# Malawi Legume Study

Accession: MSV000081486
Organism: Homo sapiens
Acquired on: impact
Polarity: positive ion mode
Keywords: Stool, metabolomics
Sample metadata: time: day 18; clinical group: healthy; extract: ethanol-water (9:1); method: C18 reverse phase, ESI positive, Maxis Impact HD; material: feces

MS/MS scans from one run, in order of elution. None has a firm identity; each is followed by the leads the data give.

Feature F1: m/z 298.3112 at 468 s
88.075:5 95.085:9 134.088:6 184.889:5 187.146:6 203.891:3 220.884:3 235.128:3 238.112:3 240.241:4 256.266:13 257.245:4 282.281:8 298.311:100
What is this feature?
Best ion formula, uncertain: C19H40NO+.

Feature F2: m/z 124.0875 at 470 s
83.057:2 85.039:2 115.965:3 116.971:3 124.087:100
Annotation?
Best ion formula, uncertain: C6H10N3+. A better scan would help confirm this.

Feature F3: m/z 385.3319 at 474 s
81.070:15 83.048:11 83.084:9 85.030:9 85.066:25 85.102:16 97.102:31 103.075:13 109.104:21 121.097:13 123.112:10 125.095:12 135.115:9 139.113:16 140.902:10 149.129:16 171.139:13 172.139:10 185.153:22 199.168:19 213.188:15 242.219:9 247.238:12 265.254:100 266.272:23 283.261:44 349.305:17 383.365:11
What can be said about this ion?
Best ion formula, uncertain: C23H45O4+. A better scan would help confirm this.
Peak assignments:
  283.261 C18H35O2+
  265.254 C18H33O+
  199.168 C12H23O2+
  185.153 C11H21O2+
  171.139 C10H19O2+
  139.113 C9H15O+
  135.115 C10H15+
  125.095 C8H13O+
  103.075 C5H11O2+
  97.102 C7H13+
  85.102 C6H13+
  85.066 C5H9O+
  85.030 C4H5O2+
  83.048 C5H7O+
  81.070 C6H9+
Chance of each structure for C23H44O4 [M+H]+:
  0.13 9-pentanoyloxyoctadecanoic acid, CCCCCCCCCC(CCCCCCCC(=O)O)OC(=O)CCCC
  0.05 12-pentanoyloxyoctadecanoic acid, CCCCCCC(CCCCCCCCCCC(=O)O)OC(=O)CCCC
  0.03 12-(3-methylbutanoyloxy)octadecanoic acid, CCCCCCC(CCCCCCCCCCC(=O)O)OC(=O)CC(C)C
  0.03 12-(oxan-2-yloxy)octadecanoic acid, CCCCCCC(CCCCCCCCCCC(=O)O)OC1CCCCO1
  0.76 not listed

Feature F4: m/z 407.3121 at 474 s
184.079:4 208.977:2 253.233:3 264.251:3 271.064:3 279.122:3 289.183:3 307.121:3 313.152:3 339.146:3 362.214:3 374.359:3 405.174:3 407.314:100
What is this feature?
Best ion formula, uncertain: C23H44NaO4+. Another ion of the same compound would help confirm this.

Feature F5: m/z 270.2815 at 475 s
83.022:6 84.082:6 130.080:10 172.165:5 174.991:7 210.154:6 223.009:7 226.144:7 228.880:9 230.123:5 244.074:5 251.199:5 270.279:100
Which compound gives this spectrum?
Best ion formula, uncertain: C17H36NO+. A better scan would help confirm this.

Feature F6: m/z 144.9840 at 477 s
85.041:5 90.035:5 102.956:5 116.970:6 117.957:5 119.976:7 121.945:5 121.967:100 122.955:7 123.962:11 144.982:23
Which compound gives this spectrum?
Best ion formula, uncertain: C5H2N2NaS+. A better scan would help confirm this. Some main peaks are unassigned, so the spectrum may be mixed.

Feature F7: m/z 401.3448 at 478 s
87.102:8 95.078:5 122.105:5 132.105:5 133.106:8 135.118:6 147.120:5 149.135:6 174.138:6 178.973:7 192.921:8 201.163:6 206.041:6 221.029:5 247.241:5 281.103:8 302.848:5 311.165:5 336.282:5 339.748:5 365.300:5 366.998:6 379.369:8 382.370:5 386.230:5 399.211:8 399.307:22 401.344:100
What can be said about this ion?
Best ion formula, uncertain: C27H45O2+. A better scan would help confirm this.

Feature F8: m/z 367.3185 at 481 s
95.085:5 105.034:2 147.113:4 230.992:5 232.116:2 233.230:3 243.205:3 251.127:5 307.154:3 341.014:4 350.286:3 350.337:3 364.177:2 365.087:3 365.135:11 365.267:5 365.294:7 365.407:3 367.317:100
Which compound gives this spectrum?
Best ion formula, uncertain: C21H44NaO3+. A better scan would help confirm this.

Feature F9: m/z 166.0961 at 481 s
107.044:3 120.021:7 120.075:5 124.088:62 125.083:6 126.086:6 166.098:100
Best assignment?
Candidate ion formulas, none certain: C8H12N3O+ (54% of fragment height).

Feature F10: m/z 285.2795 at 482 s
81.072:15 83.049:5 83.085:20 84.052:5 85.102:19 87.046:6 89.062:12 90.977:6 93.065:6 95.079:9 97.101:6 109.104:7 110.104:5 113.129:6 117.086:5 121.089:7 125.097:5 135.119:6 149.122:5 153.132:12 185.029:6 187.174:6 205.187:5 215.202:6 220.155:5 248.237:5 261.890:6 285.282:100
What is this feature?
A weak lead: FA 18:0, C18H36O2, [M+H]+.

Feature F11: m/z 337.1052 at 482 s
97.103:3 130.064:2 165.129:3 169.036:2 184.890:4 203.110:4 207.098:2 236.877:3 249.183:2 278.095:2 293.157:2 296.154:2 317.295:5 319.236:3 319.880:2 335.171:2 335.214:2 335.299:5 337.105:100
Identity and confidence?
Best ion formula, uncertain: C18H18NaO5+. A better scan would help confirm this.

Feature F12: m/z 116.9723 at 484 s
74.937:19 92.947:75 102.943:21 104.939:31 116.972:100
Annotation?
Reads as inorganic or metal-containing ion.

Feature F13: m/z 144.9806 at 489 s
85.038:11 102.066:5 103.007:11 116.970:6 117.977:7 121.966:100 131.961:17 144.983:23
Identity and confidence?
Best ion formula, uncertain: C2H7ClO3P+. A better scan would help confirm this. Some main peaks are unassigned, so the spectrum may be mixed.

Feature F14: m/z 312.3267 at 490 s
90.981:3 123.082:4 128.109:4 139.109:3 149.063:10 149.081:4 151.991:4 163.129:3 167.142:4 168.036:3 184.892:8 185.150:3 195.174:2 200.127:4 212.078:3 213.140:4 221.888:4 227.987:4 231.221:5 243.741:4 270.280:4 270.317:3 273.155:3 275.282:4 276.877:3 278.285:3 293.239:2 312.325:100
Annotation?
Best ion formula, uncertain: C20H42NO+. A better scan would help confirm this.

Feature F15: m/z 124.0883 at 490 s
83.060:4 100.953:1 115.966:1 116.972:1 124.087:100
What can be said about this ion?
Best ion formula, uncertain: C6H10N3+.
Peak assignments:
  124.087 C6H10N3+ (precursor)
  83.060 C4H7N2+

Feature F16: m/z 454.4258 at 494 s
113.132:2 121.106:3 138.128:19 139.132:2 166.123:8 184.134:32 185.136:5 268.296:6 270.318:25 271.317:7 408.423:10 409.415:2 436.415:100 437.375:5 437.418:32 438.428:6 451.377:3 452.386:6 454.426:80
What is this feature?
[M+H]+ of C28H55NO3; a weak lead is 10-(octadecylamino)-10-oxodecanoic acid, CCCCCCCCCCCCCCCCCCNC(=O)CCCCCCCCC(=O)O or something close to it. Likely class: Fatty Acyls.
Peak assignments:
  454.426 C28H56NO3+ (precursor)
  436.415 C28H54NO2+
  408.423 C27H54NO+
  270.318 C18H40N+
  184.134 C10H18NO2+
  166.123 C10H16NO+
  138.128 C9H16N+
Chance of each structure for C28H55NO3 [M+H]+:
  0.67 10-(octadecylamino)-10-oxodecanoic acid, CCCCCCCCCCCCCCCCCCNC(=O)CCCCCCCCC(=O)O
  0.33 not listed

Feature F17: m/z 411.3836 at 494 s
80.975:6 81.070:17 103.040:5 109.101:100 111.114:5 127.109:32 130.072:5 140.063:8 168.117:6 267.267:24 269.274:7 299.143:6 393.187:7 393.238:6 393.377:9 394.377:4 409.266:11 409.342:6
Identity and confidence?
Best ion formula, uncertain: C26H51O3+. A better scan would help confirm this.
Peak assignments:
  393.377 C26H49O2+
  267.267 C18H35O+
  109.101 C8H13+
  103.040 C4H7O3+
  81.070 C6H9+
Chance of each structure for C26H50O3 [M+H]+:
  0.06 4-(oxolan-2-yl)butan-2-yl octadecanoate, CCCCCCCCCCCCCCCCCC(=O)OC(C)CCC1CCCO1
  0.04 6-(oxiran-2-yl)hexyl octadecanoate, CCCCCCCCCCCCCCCCCC(=O)OCCCCCCC1CO1
  0.90 not listed

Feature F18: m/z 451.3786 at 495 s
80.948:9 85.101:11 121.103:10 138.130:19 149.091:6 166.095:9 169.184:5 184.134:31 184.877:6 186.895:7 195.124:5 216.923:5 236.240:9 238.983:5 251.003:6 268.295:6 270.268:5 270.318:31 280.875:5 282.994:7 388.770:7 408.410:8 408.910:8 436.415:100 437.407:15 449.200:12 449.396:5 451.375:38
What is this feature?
Best ion formula, uncertain: C26H52NaO4+. Another ion of the same compound would help confirm this. Some main peaks are unassigned, so the spectrum may be mixed.

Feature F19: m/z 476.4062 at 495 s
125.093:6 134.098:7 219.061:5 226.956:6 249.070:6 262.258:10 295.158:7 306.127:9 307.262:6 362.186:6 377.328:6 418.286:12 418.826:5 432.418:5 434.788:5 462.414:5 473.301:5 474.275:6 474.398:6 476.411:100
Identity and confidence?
Composition C28H55NNaO3+; not identified further. Another ion of the same compound would help confirm this.
